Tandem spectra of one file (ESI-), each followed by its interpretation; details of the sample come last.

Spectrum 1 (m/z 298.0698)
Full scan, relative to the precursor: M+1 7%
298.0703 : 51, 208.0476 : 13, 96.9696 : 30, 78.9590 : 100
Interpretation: [M-H]- of C9H18NO8P, probably Phosphopantothenic acid, CC(C)(COP(=O)(O)O)C(O)C(=O)NCCC(=O)O. Retention time: 1.2 min. CE 30.
Fragment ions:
- m/z 78.9590 O3P- metaphosphate
- m/z 96.9696 H2O4P- dihydrogen phosphate
- m/z 298.0703 C9H17NO8P- (precursor)
Chance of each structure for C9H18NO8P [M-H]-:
- Phosphopantothenic acid, CC(C)(COP(=O)(O)O)C(O)C(=O)NCCC(=O)O 73%
- CC(NC(=O)C(O)C(C)(C)COP(=O)(O)O)C(=O)O 3%
- something else 24%

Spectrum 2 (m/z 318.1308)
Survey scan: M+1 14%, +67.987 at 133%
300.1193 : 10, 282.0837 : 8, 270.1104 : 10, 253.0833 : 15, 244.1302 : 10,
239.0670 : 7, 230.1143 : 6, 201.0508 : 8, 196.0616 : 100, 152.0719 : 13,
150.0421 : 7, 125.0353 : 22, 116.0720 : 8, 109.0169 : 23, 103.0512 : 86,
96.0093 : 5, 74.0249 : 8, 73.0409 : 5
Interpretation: [M-H]- of C12H21N3O7; a weak lead is Ser-Asp-Val, CC(C)C(NC(=O)C(CC(=O)O)NC(=O)C(N)CO)C(=O)O or something close to it. Retention time: 1.3 min. CE 30.
Fragment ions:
- m/z 73.0409 C2H5N2O-
- m/z 74.0249 C2H4NO2-
- m/z 96.0093 C4H2NO2-
- m/z 103.0512 C3H7N2O2-
- m/z 109.0169 C5H3NO2-•
- m/z 116.0720 C5H10NO2-
- m/z 125.0353 C5H5N2O2- (loss of C7H15NO5)
- m/z 152.0719 C8H10NO2- (loss of C4H10N2O5)
- m/z 196.0616 C9H10NO4- (loss of C3H10N2O3)
- m/z 201.0508 C7H9N2O5- (loss of C5H11NO2)
- m/z 230.1143 C9H16N3O4- (loss of C3H4O3)
- m/z 239.0670 C10H11N2O5- (loss of C2H9NO2)
- m/z 244.1302 C10H18N3O4- (loss of C2H2O3)
- m/z 253.0833 C11H13N2O5- (loss of CH7NO2)
- m/z 270.1104 C11H16N3O5- (loss of CH4O2)
- m/z 300.1193 C12H18N3O6- (loss of H2O)
Chance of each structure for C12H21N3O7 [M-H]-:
- Ser-Asp-Val, CC(C)C(NC(=O)C(CC(=O)O)NC(=O)C(N)CO)C(=O)O 63%
- something else 37%

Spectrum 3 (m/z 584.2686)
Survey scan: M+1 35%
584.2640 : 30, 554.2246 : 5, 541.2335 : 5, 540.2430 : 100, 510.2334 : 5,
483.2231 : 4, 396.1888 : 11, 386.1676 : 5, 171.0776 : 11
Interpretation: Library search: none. Tentative formulas, best first: C24H38N7O10- 0.12. Low-mass fragments fit 171.0776 C7H11N2O3-. Retention time: 2.6 min. CE 30.

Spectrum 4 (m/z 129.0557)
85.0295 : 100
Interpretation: Likely formula C6H10O3 ([M-H]-, ion C6H9O3-). A better scan would help confirm this. The spectrum may be mixed. Retention time: 1.2 min. CE 30.
Fragment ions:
- m/z 85.0295 C4H5O2- (loss of C2H4O)
Chance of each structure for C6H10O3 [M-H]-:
- 2-Oxohexanoic acid, CCCCC(=O)C(=O)O 29%
- 4-methyl-2-oxopentanoic acid, CC(C)CC(=O)C(=O)O 4%
- something else 67%

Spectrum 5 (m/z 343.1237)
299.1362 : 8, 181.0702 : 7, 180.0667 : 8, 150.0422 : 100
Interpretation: Tentative composition C15H20NO8-. What was isolated is the M+1 isotope of that ion. The spectrum may be mixed. Retention time: 1.1 min. CE 30.

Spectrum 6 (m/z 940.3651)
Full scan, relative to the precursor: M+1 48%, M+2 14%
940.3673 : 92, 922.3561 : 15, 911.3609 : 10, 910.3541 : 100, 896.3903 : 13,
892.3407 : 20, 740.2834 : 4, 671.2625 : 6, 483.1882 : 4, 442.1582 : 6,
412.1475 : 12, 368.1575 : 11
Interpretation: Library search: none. No formula scored well. Mass differences fit H2O to 922.3561, CH2O to 910.3541. Retention time: 2.7 min. CE 30.

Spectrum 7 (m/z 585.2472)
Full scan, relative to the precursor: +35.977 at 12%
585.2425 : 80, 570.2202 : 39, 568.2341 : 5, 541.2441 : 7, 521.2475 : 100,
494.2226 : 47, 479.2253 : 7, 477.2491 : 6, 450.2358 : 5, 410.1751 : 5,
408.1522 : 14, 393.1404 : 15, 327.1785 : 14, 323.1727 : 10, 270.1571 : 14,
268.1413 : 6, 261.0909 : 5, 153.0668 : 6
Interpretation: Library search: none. No formula scored well. Low-mass fragments fit 153.0668 C7H9N2O2-. Retention time: 1.5 min. CE 30.

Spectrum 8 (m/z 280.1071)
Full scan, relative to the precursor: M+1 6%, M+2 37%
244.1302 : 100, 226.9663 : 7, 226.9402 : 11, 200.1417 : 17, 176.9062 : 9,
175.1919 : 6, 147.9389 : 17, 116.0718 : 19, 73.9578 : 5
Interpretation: [M+Cl]- of C10H19N3O4; a weak lead is Ala-Gly-Val, CC(N)C(=O)NCC(=O)NC(C(=O)O)C(C)C or something close to it. This ion alone may not settle the call. Retention time: 1.6 min. CE 30.
Fragment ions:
- m/z 116.0718 C5H10NO2- (loss of C5H9ClN2O2)
- m/z 244.1302 C10H18N3O4- (loss of HCl)

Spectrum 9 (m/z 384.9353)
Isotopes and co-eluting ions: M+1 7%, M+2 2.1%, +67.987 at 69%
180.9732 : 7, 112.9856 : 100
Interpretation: Likely inorganic or metal-containing ion. Retention time: 0.6 min. CE 30.

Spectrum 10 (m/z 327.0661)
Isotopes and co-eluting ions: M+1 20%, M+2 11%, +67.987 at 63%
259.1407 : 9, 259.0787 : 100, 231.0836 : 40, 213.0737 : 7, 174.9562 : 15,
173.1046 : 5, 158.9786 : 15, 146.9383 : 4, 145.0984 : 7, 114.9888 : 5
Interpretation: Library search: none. No formula scored well. Retention time: 0.6 min. CE 30.

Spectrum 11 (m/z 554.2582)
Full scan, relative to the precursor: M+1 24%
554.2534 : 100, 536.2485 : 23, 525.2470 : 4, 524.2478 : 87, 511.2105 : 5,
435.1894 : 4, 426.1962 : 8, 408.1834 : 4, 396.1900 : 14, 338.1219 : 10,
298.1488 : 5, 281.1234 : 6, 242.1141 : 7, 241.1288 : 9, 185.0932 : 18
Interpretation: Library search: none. No formula scored well. Mass differences fit H2O to 536.2485, CH2O to 524.2478. Retention time: 2.8 min. CE 30.

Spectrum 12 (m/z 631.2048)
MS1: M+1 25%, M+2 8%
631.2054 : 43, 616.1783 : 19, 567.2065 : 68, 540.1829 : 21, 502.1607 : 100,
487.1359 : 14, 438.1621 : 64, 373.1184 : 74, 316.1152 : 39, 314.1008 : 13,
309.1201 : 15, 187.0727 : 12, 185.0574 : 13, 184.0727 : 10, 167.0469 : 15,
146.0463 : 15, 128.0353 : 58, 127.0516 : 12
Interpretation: Likely formula C24H36N6O12S ([M-H]-, ion C24H35N6O12S-). Retention time: 1.3 min. CE 30.
Fragment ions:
- m/z 127.0516 C5H7N2O2-
- m/z 128.0353 C5H6NO3-
- m/z 167.0469 C7H7N2O3-
- m/z 184.0727 C7H10N3O3-
- m/z 187.0727 C7H11N2O4-
- m/z 309.1201 C13H17N4O5-
- m/z 314.1008 C21H16NS-
- m/z 316.1152 C12H18N3O7-
- m/z 502.1607 C19H28N5O9S- (loss of C5H7NO3)
- m/z 540.1829 C23H30N3O12- (loss of CH5N3S)
- m/z 567.2065 C23H31N6O11- (loss of CH4OS)
- m/z 631.2054 C24H35N6O12S- (precursor)
Chance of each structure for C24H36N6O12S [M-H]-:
- CS(=O)CCC(NC(=O)CNC(=O)C1CCC(=O)N1)C(=O)N1CC(O)CC1C(=O)NCC(=O)NC(CCC(=O)O)C(=O)O (in silico) 14%
- something else 86%

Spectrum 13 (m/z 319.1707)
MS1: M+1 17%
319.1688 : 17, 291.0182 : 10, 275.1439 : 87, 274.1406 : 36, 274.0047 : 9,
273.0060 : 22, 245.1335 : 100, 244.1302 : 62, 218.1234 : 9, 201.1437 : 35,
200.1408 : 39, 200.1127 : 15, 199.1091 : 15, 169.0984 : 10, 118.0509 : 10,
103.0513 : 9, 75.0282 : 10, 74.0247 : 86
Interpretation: Ion formula C13H24N3O6-; adduct and structure open. What was isolated is the M+1 isotope of that ion. Retention time: 2.1 min. CE 30.

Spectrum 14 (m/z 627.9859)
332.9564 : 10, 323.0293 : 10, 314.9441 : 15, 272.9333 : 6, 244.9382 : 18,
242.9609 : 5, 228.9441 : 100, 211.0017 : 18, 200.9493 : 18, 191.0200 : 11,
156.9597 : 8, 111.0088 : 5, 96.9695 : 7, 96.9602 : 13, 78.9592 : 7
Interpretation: Likely inorganic or metal-containing ion. Retention time: 1.0 min. CE 30.

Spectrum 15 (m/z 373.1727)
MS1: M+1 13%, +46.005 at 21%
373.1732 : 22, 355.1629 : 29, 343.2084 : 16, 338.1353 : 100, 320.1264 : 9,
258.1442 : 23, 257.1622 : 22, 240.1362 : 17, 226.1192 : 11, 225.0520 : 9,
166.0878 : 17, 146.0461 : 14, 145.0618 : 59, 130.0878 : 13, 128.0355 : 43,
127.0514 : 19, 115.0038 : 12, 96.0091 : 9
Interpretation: [M-H]- of C15H26N4O7; a weak lead is Asp-Leu-Gln, CC(C)CC(NC(=O)C(N)CC(=O)O)C(=O)NC(CCC(N)=O)C(=O)O or something close to it. Retention time: 1.5 min. CE 30.
Fragment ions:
- m/z 96.0091 C4H2NO2-
- m/z 115.0038 C4H3O4-
- m/z 127.0514 C5H7N2O2-
- m/z 128.0355 C5H6NO3-
- m/z 130.0878 C6H12NO2-
- m/z 145.0618 C5H9N2O3-
- m/z 146.0461 C5H8NO4-
- m/z 166.0878 C9H12NO2-
- m/z 225.0520 C9H9N2O5- (loss of C6H16N2O2)
- m/z 226.1192 C10H16N3O3- (loss of C5H9NO4)
- m/z 240.1362 C11H18N3O3- (loss of C4H7NO4)
- m/z 257.1622 C11H21N4O3- (loss of C4H4O4)
- m/z 338.1353 C15H20N3O6- (loss of H2O + NH3)
- m/z 355.1629 C15H23N4O6- (loss of H2O)
- m/z 373.1732 C15H25N4O7- (precursor)
Chance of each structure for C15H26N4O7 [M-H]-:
- Asp-Ile-Gln, CCC(C)C(NC(=O)C(N)CC(=O)O)C(=O)NC(CCC(N)=O)C(=O)O 19%
- Asp-Leu-Gln, CC(C)CC(NC(=O)C(N)CC(=O)O)C(=O)NC(CCC(N)=O)C(=O)O 12%
- something else 69%

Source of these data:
Sample origin: Lacticaseibacillus casei
Acquired on: Thermo Orbitrap Exploris 120
Material: bacterial cells
Time: 2 hours
Genotype: wild type
Medium: MRS
Treatment: hydrogen peroxide oxidative stress
Method: negative ion mode, reversed phase
Dose: 1.5 mM
Data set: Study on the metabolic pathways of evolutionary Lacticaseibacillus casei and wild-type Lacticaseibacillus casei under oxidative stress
